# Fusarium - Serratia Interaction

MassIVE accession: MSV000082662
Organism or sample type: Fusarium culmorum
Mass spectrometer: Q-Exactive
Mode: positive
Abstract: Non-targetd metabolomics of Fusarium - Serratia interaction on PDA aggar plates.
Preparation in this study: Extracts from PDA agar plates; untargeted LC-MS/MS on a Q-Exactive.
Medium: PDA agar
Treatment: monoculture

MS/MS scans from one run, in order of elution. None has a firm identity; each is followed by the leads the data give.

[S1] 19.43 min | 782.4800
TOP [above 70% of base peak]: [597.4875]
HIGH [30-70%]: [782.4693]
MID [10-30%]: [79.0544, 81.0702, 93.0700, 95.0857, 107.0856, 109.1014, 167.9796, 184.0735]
Low-mass fragments fit 109.1014 C8H13+, 107.0856 C8H11+, 95.0857 C7H11+, 93.0700 C7H9+, 81.0702 C6H9+, 79.0544 C6H7+.

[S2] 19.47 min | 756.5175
TOP [above 70% of base peak]: [597.4883]
MID [10-30%]: [79.0546 [C6H7+], 81.0702 [C6H9+], 93.0699 [C7H9+], 95.0857 [C7H11+], 107.0856 [C8H11+]]
LOW [below 10%]: [91.0543 [C7H7+], 109.1012 [C8H13+], 121.1014 [C9H13+], 317.2469 [C21H33O2+]]
Ion formula probably C41H75NO9P+. Confidence 0.75.

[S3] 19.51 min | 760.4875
TOP [above 70% of base peak]: [120.9662, 164.0085 [C2H8NNaO4P+]]
HIGH [30-70%]: [619.4698 [C39H64NaO4+]]
MID [10-30%]: [81.0702 [C6H9+], 95.0858 [C7H11+], 563.5032, 597.4879, 717.4453 [C39H67NaO8P+], 760.4898 [C41H72NNaO8P+ precursor]]
LOW [below 10%]: [93.0699 [C7H9+]]
Likely formula C41H72NO8P ([M+Na]+, ion C41H72NNaO8P+). Class: Glycerophospholipids. Confidence 0.83.
